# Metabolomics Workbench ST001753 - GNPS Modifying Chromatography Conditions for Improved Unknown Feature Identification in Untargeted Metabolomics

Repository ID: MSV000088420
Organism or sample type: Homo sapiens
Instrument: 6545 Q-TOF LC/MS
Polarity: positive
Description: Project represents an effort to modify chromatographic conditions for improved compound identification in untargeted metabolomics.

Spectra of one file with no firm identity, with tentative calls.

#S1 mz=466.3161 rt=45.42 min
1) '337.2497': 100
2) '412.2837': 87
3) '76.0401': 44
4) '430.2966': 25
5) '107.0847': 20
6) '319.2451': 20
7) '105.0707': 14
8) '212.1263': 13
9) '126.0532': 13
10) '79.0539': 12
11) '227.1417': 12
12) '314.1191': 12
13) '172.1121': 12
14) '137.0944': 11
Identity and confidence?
Precursor loses 3 H2O to 412.2837. The ion is C26H44NO6+.

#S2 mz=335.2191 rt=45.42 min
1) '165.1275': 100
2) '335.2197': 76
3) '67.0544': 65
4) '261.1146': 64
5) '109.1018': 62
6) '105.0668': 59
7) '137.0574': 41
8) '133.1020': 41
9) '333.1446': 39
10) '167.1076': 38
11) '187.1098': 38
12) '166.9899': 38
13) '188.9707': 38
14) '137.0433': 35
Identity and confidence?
C18H32NaO4+; most likely C18H32O4 as [M+Na]+. No structure assigned. (p = 0.80)

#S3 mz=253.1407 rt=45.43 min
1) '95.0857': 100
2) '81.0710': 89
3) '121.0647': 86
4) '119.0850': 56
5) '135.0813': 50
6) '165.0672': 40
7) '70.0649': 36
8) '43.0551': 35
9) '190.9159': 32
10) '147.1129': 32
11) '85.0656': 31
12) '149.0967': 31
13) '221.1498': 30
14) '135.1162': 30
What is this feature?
Small ions: 147.1129 C6H15N2O2+, 95.0857 C7H11+, 70.0649 C4H8N+. Formula: undetermined. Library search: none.

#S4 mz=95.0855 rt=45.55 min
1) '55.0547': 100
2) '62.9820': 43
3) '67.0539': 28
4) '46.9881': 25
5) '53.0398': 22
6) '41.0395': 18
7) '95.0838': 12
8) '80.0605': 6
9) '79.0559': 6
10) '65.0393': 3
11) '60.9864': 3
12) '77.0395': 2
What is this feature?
Precursor loses C2H4 to 67.0539, C3H6 to 53.0398. Best ion formula, uncertain: C7H11+. The call may need more than this one scan. (p = 0.84)

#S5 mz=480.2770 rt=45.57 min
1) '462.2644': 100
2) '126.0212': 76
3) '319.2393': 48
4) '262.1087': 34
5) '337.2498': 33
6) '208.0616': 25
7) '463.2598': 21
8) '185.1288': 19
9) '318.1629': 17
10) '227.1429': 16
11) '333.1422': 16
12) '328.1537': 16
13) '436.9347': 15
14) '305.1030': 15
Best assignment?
Main product ions: 462.2644 C26H40NO4S+, 126.0212 C2H8NO3S+. The ion is C26H42NO5S+.

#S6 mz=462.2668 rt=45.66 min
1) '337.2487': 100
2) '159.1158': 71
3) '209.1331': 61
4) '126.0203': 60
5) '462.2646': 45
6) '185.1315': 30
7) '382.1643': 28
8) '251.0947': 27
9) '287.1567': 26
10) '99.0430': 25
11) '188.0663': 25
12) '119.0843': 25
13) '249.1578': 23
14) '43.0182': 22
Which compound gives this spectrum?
Best ion formula, uncertain: C26H40NO4S+.

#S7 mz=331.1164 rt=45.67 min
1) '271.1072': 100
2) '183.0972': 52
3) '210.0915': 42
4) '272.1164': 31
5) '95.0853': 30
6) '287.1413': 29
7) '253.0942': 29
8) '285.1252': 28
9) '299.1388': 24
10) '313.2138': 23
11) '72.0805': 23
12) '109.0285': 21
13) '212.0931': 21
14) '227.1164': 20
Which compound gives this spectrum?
Small ions: 109.0285 C6H5O2+, 95.0853 C7H11+, 72.0805 C4H10N+. Formula: undetermined. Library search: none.

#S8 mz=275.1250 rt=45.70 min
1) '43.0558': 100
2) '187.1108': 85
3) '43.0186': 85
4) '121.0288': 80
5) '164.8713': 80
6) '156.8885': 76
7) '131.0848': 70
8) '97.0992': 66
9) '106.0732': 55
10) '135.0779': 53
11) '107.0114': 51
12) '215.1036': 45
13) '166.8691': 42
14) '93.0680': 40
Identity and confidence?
Precursor loses C2H4O2 to 215.1036. Best ion formula, uncertain: C14H20NaO4+.
